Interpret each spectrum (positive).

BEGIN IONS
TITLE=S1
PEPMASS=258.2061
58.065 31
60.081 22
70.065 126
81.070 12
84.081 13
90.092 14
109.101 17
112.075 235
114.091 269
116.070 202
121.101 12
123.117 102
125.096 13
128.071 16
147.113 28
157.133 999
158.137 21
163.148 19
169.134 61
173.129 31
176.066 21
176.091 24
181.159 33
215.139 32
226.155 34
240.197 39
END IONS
The ion is C14H28NO3+. A better scan would help confirm this. The spectrum may be mixed. It comes off at 44 s. CE 30.

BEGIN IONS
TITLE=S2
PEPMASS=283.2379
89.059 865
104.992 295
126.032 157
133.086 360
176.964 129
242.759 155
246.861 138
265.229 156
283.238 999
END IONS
Tentative composition C16H31N2O2+. Another ion of the same compound would help confirm this. The spectrum may be mixed. It comes off at 44 s. CE 30.

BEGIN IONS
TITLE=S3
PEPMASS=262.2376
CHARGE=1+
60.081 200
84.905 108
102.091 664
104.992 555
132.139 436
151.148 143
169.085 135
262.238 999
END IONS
By mass alone: 102.091 C5H12NO+, 60.081 C3H10N+. No formula scored well. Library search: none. The spectrum may be mixed. It comes off at 44 s. CE 30.

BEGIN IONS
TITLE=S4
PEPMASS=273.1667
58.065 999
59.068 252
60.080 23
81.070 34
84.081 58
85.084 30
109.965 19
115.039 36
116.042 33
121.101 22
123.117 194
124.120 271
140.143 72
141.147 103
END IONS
The ion is C12H26NaO5+. Another ion of the same compound would help confirm this. The spectrum may be mixed. It comes off at 45 s. CE 30.

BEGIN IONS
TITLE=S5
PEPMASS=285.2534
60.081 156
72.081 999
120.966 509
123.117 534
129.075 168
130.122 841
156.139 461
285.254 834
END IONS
Tentative composition C16H33N2O2+. Another ion of the same compound would help confirm this. Estimated probability 0.82. The spectrum may be mixed. It comes off at 45 s. CE 30.
Annotated peaks: 60.081 = C3H10N+; 72.081 = C4H10N+; 123.117 = C9H15+ (loss of C7H18N2O2); 130.122 = C7H16NO+ (loss of C9H17NO); 156.139 = C9H18NO+ (loss of C7H15NO); 285.254 = precursor

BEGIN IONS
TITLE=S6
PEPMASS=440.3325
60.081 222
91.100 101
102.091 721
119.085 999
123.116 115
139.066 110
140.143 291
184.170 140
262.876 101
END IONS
By mass alone: 140.143 C9H18N+, 123.116 C9H15+, 119.085 C9H11+, 102.091 C5H12NO+, 60.081 C3H10N+. No formula scored well. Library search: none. It comes off at 45 s. CE 30.

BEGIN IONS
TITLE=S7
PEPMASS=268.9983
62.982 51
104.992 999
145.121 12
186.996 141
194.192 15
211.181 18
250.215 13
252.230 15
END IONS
Reads as salt cluster ion (C6H9O6Na4+). Estimated probability 0.97. It comes off at 45 s. CE 30.

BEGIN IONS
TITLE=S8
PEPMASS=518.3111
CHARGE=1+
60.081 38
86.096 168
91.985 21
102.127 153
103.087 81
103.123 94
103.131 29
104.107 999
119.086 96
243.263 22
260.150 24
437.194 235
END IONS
By mass alone: 119.086 C9H11+, 104.107 C5H14NO+, 103.123 C5H15N2+, 103.087 C4H11N2O+, 102.127 C6H16N+, 86.096 C5H12N+. No formula scored well. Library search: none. It comes off at 45 s. CE 30.

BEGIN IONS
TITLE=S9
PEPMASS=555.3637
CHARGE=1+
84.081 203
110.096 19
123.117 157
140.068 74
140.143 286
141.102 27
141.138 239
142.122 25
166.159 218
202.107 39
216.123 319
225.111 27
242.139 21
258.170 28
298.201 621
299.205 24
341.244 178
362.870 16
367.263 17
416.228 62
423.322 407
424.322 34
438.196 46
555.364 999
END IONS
Likely formula C29H50N2O8 ([M+H]+, ion C29H51N2O8+). A better scan would help confirm this. Estimated probability 0.83. It comes off at 45 s. CE 30.
Annotated peaks: 84.081 = C5H10N+; 123.117 = C9H15+; 140.143 = C9H18N+; 141.102 = C7H13N2O+; 141.138 = C8H17N2+; 166.159 = C11H20N+; 202.107 = C9H16NO4+; 216.123 = C10H18NO4+; 225.111 = C12H17O4+; 258.170 = C13H24NO4+; 298.201 = C16H28NO4+; 341.244 = C18H33N2O4+; 423.322 = C24H43N2O4+ (loss of C5H8O4); 555.364 = precursor

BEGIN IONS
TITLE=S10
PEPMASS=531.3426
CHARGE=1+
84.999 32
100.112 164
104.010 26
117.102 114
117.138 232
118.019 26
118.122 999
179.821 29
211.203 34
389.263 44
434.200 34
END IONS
Tentative composition C30H47N2O6+. Another ion of the same compound would help confirm this. Estimated probability 0.69. It comes off at 45 s. CE 30.
Annotated peaks: 100.112 = C6H14N+; 117.102 = C5H13N2O+; 117.138 = C6H17N2+; 118.122 = C6H16NO+

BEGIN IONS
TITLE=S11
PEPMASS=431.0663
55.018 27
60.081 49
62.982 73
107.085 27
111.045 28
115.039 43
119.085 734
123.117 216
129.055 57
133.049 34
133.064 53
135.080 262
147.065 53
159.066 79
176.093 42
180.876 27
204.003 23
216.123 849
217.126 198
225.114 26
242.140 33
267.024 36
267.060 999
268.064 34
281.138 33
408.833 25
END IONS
By mass alone: 147.065 C6H11O4+, 135.080 C9H11O+, 123.117 C9H15+, 119.085 C9H11+. No formula scored well. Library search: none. It comes off at 45 s. CE 30.

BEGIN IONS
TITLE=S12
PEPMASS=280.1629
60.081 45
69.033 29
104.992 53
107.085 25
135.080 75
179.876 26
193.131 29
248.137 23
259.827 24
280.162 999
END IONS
Tentative composition C12H23N3NaO3+. Another ion of the same compound would help confirm this. Estimated probability 0.75. It comes off at 45 s. CE 30.
Annotated peaks: 60.081 = C3H10N+; 69.033 = C4H5O+; 107.085 = C8H11+ (loss of C4H12N3NaO3); 135.080 = C9H11O+ (loss of C3H12N3NaO2); 193.131 = C9H18N2NaO+ (loss of C3H5NO2); 248.137 = C11H19N3NaO2+ (loss of CH4O); 280.162 = precursor

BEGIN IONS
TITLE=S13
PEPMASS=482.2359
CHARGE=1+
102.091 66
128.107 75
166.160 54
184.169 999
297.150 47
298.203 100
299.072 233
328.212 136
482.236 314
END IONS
By mass alone: 128.107 C7H14NO+, 102.091 C5H12NO+. No formula scored well. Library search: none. It comes off at 46 s. CE 30.

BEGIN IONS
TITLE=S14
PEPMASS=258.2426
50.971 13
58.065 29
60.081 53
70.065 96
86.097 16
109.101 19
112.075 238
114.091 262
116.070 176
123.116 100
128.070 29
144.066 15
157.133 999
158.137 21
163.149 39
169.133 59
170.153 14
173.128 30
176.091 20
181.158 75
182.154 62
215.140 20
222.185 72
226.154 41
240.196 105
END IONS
By mass alone: 116.070 C5H10NO2+, 114.091 C6H12NO+, 70.065 C4H8N+, 60.081 C3H10N+. No formula scored well. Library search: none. The spectrum may be mixed. It comes off at 46 s. CE 30.

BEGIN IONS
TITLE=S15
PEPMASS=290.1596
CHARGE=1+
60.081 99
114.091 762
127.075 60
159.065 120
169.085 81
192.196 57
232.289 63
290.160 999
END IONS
Tentative composition C13H24NO6+. Estimated probability 0.69. It comes off at 46 s. CE 30.
Annotated peaks: 60.081 = C3H10N+; 114.091 = C6H12NO+ (loss of C7H12O5); 127.075 = C7H11O2+ (loss of C6H13NO4); 159.065 = C7H11O4+ (loss of C6H13NO2); 169.085 = C9H13O3+ (loss of C4H11NO3); 290.160 = precursor

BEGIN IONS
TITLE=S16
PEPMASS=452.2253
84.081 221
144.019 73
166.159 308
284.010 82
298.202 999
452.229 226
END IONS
By mass alone: 166.159 C11H20N+, 84.081 C5H10N+. No formula scored well. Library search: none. It comes off at 46 s. CE 30.

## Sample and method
Organism: Caenorhabditis elegans
Acquired on: Thermo Orbitrap ID-X Tribrid
Study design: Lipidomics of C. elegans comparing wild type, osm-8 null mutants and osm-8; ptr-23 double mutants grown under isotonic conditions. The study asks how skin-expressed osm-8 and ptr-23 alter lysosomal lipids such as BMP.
Time: day 1 adult
Method: positive mode lipidomics, C18
Genotype: osm-8(dr170) mutant
Medium: NGM plates with OP50, 51 mM NaCl
Material: whole worms (day 1 adults)
Dataset: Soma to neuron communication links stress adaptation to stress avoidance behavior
